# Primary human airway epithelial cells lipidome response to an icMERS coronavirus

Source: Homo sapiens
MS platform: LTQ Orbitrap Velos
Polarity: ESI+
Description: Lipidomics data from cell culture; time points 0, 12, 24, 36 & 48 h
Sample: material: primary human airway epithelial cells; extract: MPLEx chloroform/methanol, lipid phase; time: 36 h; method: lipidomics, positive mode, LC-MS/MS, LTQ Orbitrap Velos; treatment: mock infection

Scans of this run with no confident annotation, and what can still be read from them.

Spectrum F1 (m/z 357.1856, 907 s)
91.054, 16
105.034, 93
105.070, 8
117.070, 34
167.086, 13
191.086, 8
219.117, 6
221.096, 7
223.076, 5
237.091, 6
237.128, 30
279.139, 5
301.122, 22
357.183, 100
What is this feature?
Likely formula C25H24O2 ([M+H]+, ion C25H25O2+).
Peaks:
m/z 91.054 C7H7+
m/z 105.034 C7H5O+
m/z 105.070 C8H9+
m/z 117.070 C9H9+
m/z 167.086 C13H11+
m/z 191.086 C15H11+
m/z 219.117 C17H15+
m/z 221.096 C16H13O+
m/z 223.076 C15H11O2+
m/z 237.091 C16H13O2+
m/z 237.128 C17H17O+
m/z 279.139 C19H19O2+
m/z 301.122 C21H17O2+
m/z 357.183 C25H25O2+ (precursor)

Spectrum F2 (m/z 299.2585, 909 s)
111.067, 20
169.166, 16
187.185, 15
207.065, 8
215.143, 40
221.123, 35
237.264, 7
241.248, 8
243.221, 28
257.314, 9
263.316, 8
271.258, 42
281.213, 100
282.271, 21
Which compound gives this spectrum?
Ion formula probably C18H35O3+. This ion alone may not settle the call. Much of the strong signal is not assigned to this ion.

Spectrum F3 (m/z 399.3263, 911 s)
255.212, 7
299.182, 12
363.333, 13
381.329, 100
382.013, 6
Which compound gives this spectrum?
Ion formula C27H43O2+; adduct and structure open. A better scan would help confirm this. Much of the strong signal is not assigned to this ion.

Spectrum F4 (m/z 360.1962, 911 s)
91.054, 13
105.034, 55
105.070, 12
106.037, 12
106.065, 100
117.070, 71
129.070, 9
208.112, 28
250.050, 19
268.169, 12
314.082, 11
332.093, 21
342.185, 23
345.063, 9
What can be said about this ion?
Likely formula C24H25NO2 ([M+H]+, ion C24H26NO2+).
Peaks:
m/z 91.054 C7H7+
m/z 105.034 C7H5O+
m/z 105.070 C8H9+
m/z 106.065 C7H8N+
m/z 117.070 C9H9+
m/z 129.070 C10H9+
m/z 208.112 C15H14N+
m/z 268.169 C18H22NO+
m/z 342.185 C24H24NO+

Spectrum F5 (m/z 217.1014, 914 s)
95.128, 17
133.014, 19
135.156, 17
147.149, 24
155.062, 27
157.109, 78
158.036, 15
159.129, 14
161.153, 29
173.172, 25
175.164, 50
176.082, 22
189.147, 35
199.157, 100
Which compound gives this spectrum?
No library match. No confident formula.

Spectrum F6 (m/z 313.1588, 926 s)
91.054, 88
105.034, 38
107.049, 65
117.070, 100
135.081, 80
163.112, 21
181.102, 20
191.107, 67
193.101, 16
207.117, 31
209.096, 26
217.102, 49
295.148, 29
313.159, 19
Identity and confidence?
Likely formula C23H20O ([M+H]+, ion C23H21O+). A better scan would help confirm this.
Peaks:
m/z 91.054 C7H7+
m/z 105.034 C7H5O+
m/z 107.049 C7H7O+
m/z 117.070 C9H9+
m/z 135.081 C9H11O+
m/z 163.112 C11H15O+
m/z 181.102 C14H13+
m/z 193.101 C15H13+
m/z 207.117 C16H15+
m/z 209.096 C15H13O+
m/z 217.102 C17H13+
m/z 295.148 C23H19+
m/z 313.159 C23H21O+ (precursor)

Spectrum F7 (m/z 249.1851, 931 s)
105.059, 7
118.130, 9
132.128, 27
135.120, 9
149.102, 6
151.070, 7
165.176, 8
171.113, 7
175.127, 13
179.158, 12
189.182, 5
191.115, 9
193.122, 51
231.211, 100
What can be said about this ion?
Ion formula C16H25O2+; adduct and structure open. A better scan would help confirm this. Much of the strong signal is not assigned to this ion.

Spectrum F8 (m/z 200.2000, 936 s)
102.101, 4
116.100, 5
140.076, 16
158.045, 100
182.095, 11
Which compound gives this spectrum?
Ion formula C12H26NO+; adduct and structure open. A better scan would help confirm this. Much of the strong signal is not assigned to this ion.

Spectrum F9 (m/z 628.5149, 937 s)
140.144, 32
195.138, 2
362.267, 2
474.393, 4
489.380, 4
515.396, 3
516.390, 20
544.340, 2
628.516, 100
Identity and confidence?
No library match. Formula candidates: C36H70NO7+, score 0.79. If C36H70NO7+: peaks explained: 516.390 C28H54NO7+, 515.396 C29H55O7+, 489.380 C27H53O7+, 195.138 C12H19O2+, 140.144 C9H18N+.

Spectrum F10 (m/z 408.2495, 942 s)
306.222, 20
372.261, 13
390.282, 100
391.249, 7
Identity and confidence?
Ion formula probably C21H34N3O5+. A better scan would help confirm this. Much of the strong signal is not assigned to this ion.

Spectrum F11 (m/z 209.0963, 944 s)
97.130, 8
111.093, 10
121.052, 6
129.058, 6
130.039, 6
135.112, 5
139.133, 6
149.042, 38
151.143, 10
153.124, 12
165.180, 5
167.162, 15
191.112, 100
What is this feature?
Ion formula C15H13O+; adduct and structure open. A better scan would help confirm this. Much of the strong signal is not assigned to this ion.

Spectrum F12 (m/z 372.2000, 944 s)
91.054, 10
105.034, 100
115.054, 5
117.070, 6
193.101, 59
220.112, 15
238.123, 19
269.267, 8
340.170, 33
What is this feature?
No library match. No confident formula. Fragments with one fitting formula: 117.070 C9H9+, 115.054 C9H7+, 91.054 C7H7+.

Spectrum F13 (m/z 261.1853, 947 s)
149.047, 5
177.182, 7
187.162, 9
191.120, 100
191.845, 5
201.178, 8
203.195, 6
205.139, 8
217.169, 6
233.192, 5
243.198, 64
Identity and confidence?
Ion formula C17H25O2+; adduct and structure open. A better scan would help confirm this. Much of the strong signal is not assigned to this ion.

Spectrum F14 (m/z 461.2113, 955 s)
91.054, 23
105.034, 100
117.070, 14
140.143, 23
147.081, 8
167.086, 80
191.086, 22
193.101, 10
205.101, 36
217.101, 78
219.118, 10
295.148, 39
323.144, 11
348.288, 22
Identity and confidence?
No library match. No confident formula. Fragments with one fitting formula: 140.143 C9H18N+, 117.070 C9H9+, 91.054 C7H7+.

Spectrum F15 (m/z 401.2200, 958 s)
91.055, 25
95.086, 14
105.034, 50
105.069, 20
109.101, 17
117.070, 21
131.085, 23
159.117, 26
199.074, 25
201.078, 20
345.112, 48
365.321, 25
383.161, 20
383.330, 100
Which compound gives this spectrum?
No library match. No confident formula. Fragments with one fitting formula: 159.117 C12H15+, 131.085 C10H11+, 117.070 C9H9+, 109.101 C8H13+, 105.069 C8H9+, 95.086 C7H11+, 91.055 C7H7+.
